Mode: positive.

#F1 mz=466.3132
{"productMz": [412.284,337.252,319.241,413.288,338.255,320.248,199.145,430.294,209.131,414.287,227.152,213.169,263.181,309.253,223.146,355.255,431.296,339.254,277.197,281.225,211.150], "i": [1000,838,585,302,219,117,93,78,77,77,70,61,59,56,55,53,52,47,41,40,40], "label": ["C26H38NO3+ loss of 3 H2O","C24H33O+ loss of C2H11NO5","C24H31+ loss of C2H13NO6","","","","","C26H40NO4+ loss of 2 H2O","C16H17+","","","","","","","","","","","",""]}
Interpretation: [M+H]+ of C26H43NO6; best candidate, uncertain: glycocholic acid, CC(CCC(=O)NCC(=O)O)C1CCC2C3C(O)CC4CC(O)CCC4(C)C3CC(O)C12C. Likely class: Steroids and steroid derivatives. Observed at 2.5 min.
Possible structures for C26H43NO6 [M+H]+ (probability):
  glycocholic acid, CC(CCC(=O)NCC(=O)O)C1CCC2C3C(O)CC4CC(O)CCC4(C)C3CC(O)C12C: 0.55
  CC(CCC(=O)NCC(=O)O)C1CCC2C3(O)CCC4CC(O)CCC4(C)C3CC(O)C12C: 0.13
  CC(CCC(=O)NCC(=O)O)C1CCC2C3CC(O)C4CC(O)CCC4(C)C3CC(O)C12C: 0.03
  not listed: 0.29

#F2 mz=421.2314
{"productMz": [421.232,321.143,322.149,221.055,203.044,146.979], "i": [1000,670,113,90,38,30], "label": ["C18H39NaO7P+ (precursor)","C12H27NaO6P+ loss of C6H12O","","C6H15NaO5P+","C6H13NaO4P+",""]}
Interpretation: [M+Na]+ of C18H39O7P, probably Tri(butoxyethyl)phosphate, CCCCOCCOP(=O)(OCCOCCCC)OCCOCCCC. Likely class: Organic phosphoric acids and derivatives. Observed at 3.3 min.
Possible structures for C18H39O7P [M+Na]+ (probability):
  Tri(butoxyethyl)phosphate, CCCCOCCOP(=O)(OCCOCCCC)OCCOCCCC: 0.77
  not listed: 0.23

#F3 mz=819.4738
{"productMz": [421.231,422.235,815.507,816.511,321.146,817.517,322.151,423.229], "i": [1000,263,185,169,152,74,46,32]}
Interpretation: Ion formula probably C36H78NaO14P2+. Observed at 3.4 min.

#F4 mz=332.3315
{"productMz": [332.331,240.270,241.272], "i": [1000,477,72], "label": ["C23H42N+ (precursor)","C16H34N+ loss of C7H8",""]}
Interpretation: [M]+ of C23H42N: Benzyl-dimethyl-tetradecylammonium, CCCCCCCCCCCCCC[N+](C)(C)Cc1ccccc1, or an isomer much like it. Likely class: Benzene and substituted derivatives. Observed at 3.5 min.
Possible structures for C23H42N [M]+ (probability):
  Benzyl-dimethyl-tetradecylammonium, CCCCCCCCCCCCCC[N+](C)(C)Cc1ccccc1: 0.97
  not listed: 0.03

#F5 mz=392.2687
{"productMz": [392.269,238.097,334.196,377.243,320.172,239.101,252.119,253.123,303.175,278.128,266.134,379.259,292.138,247.117], "i": [1000,185,50,46,40,39,38,38,32,32,30,30,29,24], "label": ["C25H34N3O+ (precursor)","C14H12N3O+ loss of C11H22","","","","","","","C22H23O+ loss of C3H11N3","C17H16N3O+ loss of C8H18","","","",""]}
Interpretation: Tentatively Streptorubin, CCCCC1CCCCCCC2=NC(=Cc3[nH]c(-c4ccc[nH]4)cc3OC)C1=C2 or a related isomer (C25H33N3O, [M+H]+). Observed at 3.6 min.
Possible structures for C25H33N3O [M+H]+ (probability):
  Streptorubin, CCCCC1CCCCCCC2=NC(=Cc3[nH]c(-c4ccc[nH]4)cc3OC)C1=C2: 0.44
  Butylcycloheptylprodigiosin, CCCCC1CCCCCCc2[nH]c(C=c3[nH]c(=C4C=CC=N4)cc3OC)cc21: 0.19
  not listed: 0.37

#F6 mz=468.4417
{"productMz": [368.352,468.440,311.294,328.321,369.353,312.297,394.366], "i": [1000,656,546,252,231,87,53], "label": ["C23H46NO2+ loss of C6H12O","C29H58NO3+ (precursor)","C20H39O2+ loss of C9H19NO","C20H42NO2+ loss of C9H16O","","","C25H48NO2+ loss of C4H10O"]}
Interpretation: Tentatively CCCCCCCCCCCCCCCCCC(=O)OCCN1C(C)(C)CC(O)CC1(C)C or a related isomer (C29H57NO3, [M+H]+). Likely class: Fatty Acyls. Observed at 4.0 min.
Possible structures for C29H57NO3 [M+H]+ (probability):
  CCCCCCCCCCCCCCCCCC(=O)OCCN1C(C)(C)CC(O)CC1(C)C: 0.62
  not listed: 0.38

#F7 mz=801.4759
{"productMz": [801.478,419.243,405.216,603.352,441.289,226.951], "i": [1000,99,70,68,50,47], "label": ["C43H70NaO12+ (precursor)","","","","C24H41O7+",""]}
Interpretation: [M+Na]+ of C43H70O12; best candidate, uncertain: Trinactin, CCC1CC2CCC(O2)C(C)C(=O)OC(CC)CC2CCC(O2)C(C)C(=O)OC(CC)CC2CCC(O2)C(C)C(=O)OC(C)CC2CCC(O2)C(C)C(=O)O1. This scan alone may not settle the call. Observed at 5.2 min.
Possible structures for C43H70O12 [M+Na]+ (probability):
  Trinactin, CCC1CC2CCC(O2)C(C)C(=O)OC(CC)CC2CCC(O2)C(C)C(=O)OC(CC)CC2CCC(O2)C(C)C(=O)OC(C)CC2CCC(O2)C(C)C(=O)O1: 0.54
  CCC1CC2CCC(O2)C(C)C(=O)OC(C)CC2CCC(O2)C(C)C(=O)OC(C(C)C)CC2CCC(O2)C(C)C(=O)OC(C)CC2CCC(O2)C(C)C(=O)O1: 0.21
  not listed: 0.25

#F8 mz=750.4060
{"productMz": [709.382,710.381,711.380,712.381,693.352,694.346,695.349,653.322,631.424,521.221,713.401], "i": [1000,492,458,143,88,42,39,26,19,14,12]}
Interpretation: Candidate ion formulas, none certain: C37H61NNaO13+, score 0.18. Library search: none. Observed at 5.5 min.

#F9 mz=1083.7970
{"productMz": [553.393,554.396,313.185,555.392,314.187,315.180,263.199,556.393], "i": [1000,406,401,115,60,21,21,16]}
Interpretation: Ion formula probably C60H116NaO10S2+. This ion alone may not settle the call. Much of the strong signal is not assigned to this ion. Observed at 5.8 min.

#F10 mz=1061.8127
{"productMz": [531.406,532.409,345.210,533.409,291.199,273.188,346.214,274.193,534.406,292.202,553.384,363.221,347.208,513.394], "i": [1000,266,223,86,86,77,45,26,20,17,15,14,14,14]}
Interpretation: Ion formula probably C60H117O10S2+. Much of the strong signal is not assigned to this ion. Observed at 5.8 min.

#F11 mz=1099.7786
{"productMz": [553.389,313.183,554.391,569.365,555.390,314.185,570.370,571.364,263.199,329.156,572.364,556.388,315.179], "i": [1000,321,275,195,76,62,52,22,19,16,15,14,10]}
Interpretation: Ion formula probably C60H116KO10S2+. This ion alone may not settle the call. Much of the strong signal is not assigned to this ion. Observed at 5.8 min.

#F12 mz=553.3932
{"productMz": [313.185,553.391,314.185,315.179,263.198,312.172,264.203], "i": [1000,619,222,56,56,11,11], "label": ["C17H29O3S+","C30H58NaO5S+ (precursor)","","","","",""]}
Interpretation: Likely formula C30H58O5S ([M+Na]+, ion C30H58NaO5S+). Observed at 5.9 min.
Possible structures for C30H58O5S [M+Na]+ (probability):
  Didodecyl 3,3'-sulphinylbispropionate, CCCCCCCCCCCCOC(=O)CC[S+]([O-])CCC(=O)OCCCCCCCCCCCC: 0.37
  not listed: 0.63

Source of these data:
Source given for the study: Marine Actinomycetes
MS platform: micrOTOF-Q II
Preparation in this study: Small-scale cultures in ISP2 medium extracted with butanol; analysed by LC-MS on a micrOTOF-Q II.
Extract: butanol
Material: culture extract
Medium: ISP2
Strain: cnh410
Title: 1000Actinomycetes-Butanol
MassIVE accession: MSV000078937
